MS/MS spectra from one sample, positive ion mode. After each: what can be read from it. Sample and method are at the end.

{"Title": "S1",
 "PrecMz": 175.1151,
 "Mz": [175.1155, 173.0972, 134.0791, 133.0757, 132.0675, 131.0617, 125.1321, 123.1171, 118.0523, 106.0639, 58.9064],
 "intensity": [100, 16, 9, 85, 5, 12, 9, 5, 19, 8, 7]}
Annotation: Small ions: 125.1321 C9H17+. Retention time: 2.9 min.

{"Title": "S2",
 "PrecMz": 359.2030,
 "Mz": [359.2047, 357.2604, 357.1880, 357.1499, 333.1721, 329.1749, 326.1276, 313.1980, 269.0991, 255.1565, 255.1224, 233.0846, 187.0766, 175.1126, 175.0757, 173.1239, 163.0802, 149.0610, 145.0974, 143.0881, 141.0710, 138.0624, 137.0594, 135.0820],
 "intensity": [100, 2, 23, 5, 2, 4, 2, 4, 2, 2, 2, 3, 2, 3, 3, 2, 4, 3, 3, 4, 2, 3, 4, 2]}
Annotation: Losses from the precursor: CH2O2 to 313.1980. Composition C14H27N6O5+; not identified further. This scan alone may not settle the call. Retention time: 3.0 min.

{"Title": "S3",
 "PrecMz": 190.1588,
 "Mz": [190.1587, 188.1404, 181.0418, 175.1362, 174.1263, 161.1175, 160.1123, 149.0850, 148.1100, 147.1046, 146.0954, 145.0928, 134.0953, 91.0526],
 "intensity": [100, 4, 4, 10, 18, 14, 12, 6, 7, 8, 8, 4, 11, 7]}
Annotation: Losses from the precursor: C4H8 to 134.0953. Ion formula probably C13H20N+. This spectrum alone may not be enough to confirm it. Retention time: 2.8 min.

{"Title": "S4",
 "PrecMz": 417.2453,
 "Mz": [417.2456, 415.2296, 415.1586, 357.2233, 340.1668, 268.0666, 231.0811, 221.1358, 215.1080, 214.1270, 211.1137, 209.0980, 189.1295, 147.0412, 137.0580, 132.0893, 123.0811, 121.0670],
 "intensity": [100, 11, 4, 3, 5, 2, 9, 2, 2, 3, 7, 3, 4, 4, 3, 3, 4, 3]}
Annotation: Losses from the precursor: C2H4O2 to 357.2233. Small ions: 123.0811 C8H11O+. Retention time: 3.1 min.

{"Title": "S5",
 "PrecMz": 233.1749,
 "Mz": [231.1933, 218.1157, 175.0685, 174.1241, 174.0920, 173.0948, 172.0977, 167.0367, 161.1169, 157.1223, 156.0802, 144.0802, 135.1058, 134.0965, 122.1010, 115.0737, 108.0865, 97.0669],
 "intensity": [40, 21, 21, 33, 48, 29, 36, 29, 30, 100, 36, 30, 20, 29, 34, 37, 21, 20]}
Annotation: Ion formula probably C12H25O4+. Retention time: 2.9 min.

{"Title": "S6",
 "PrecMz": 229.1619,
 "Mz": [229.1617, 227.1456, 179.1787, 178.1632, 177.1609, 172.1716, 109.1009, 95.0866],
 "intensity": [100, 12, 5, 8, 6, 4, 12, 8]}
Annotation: Ion formula probably C13H25OS+. This spectrum alone may not be enough to confirm it. Retention time: 3.5 min.

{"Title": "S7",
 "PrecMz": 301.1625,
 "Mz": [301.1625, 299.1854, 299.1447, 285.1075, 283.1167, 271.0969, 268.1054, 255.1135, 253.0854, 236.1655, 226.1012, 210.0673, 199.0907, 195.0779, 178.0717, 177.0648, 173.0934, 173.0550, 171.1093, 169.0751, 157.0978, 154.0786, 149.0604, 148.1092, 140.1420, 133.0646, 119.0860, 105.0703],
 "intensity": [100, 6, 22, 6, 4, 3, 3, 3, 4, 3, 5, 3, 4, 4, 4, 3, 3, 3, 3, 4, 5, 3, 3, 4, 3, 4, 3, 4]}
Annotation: Small ions: 119.0860 C9H11+, 105.0703 C8H9+. Retention time: 2.9 min.

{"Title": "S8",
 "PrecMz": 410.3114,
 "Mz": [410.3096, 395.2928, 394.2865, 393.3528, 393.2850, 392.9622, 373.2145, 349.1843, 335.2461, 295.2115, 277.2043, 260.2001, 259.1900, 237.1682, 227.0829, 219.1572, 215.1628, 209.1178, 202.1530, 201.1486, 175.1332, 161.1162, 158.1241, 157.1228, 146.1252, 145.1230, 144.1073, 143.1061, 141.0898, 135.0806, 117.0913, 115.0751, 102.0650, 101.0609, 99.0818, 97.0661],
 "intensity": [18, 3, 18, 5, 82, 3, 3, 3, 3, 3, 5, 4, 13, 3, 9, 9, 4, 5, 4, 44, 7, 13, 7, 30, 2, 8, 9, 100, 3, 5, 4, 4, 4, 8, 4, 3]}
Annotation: Losses from the precursor: NH3 to 393.2850. Ion formula probably C20H44NO7+. (p = 0.57). Retention time: 3.3 min.

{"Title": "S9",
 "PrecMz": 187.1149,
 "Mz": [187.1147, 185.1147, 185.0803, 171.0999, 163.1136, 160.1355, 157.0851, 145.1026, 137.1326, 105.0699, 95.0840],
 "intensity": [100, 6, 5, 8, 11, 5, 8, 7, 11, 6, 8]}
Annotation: C10H19OS+; most likely C10H18OS as [M+H]+. No structure assigned. Retention time: 2.9 min.

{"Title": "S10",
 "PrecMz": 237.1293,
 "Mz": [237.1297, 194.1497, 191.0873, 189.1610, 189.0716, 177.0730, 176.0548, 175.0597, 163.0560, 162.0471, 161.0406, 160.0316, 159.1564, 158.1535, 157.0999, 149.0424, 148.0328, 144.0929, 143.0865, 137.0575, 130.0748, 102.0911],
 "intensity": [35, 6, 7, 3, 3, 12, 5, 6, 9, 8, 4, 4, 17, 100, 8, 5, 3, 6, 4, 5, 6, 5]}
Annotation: Ion formula probably C14H21OS+. This spectrum alone may not be enough to confirm it. Some main peaks are unassigned, so the spectrum may be mixed. Retention time: 3.4 min.

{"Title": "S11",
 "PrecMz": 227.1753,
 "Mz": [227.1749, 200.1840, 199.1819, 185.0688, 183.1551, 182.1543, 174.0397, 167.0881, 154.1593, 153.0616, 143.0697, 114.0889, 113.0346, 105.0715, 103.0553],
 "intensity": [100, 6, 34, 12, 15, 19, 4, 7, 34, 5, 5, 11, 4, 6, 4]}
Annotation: Losses from the precursor: CH3NO to 182.1543. Ion formula probably C12H23N2O2+. This spectrum alone may not be enough to confirm it. Retention time: 2.8 min.

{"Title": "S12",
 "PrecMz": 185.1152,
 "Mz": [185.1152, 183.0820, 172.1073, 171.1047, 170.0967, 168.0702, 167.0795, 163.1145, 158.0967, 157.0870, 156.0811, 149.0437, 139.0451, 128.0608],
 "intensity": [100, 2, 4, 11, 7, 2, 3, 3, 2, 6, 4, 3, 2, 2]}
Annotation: No annotation. Retention time: 2.8 min.

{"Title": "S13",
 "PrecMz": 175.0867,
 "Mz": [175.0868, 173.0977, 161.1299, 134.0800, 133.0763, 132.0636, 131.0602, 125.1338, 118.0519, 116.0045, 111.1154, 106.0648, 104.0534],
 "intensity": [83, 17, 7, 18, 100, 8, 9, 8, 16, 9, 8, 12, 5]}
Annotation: Losses from the precursor: C2H2O to 133.0763. C10H11N2O+; most likely C10H10N2O as [M+H]+. No structure assigned. (p = 0.87). Retention time: 2.9 min.

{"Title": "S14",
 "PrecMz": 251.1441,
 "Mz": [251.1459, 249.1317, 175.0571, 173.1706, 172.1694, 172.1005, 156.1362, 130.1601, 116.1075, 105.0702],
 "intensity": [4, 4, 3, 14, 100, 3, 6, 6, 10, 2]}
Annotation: Small ions: 130.1601 C8H20N+, 116.1075 C6H14NO+. Retention time: 3.5 min.

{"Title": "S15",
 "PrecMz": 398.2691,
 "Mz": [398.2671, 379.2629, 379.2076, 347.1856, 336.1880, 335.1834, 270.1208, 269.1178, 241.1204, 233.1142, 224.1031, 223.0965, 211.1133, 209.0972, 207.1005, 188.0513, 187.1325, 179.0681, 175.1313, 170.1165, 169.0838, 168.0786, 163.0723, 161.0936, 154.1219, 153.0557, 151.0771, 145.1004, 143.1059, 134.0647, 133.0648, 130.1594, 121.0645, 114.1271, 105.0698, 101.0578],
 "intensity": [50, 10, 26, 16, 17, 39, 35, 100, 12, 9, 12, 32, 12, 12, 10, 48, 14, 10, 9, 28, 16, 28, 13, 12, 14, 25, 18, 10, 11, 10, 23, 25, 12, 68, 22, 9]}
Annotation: Ion formula probably C25H36NO3+. (p = 0.56). Retention time: 3.1 min.

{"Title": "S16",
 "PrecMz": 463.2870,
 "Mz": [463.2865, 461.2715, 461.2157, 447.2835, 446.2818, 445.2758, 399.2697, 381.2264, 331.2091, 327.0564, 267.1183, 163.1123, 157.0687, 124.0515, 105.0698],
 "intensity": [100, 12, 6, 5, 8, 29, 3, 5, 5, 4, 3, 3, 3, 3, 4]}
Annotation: Losses from the precursor: H2O to 445.2758. Small ions: 163.1123 C11H15O+, 105.0698 C8H9+. Formula candidates: C27H43O4S+ (75% of fragment height). Retention time: 2.9 min.

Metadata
Sample origin: Cyanobacteria
Mass spectrometer: maXis
Title: Cyanobacteria Plate 32 33 34
MassIVE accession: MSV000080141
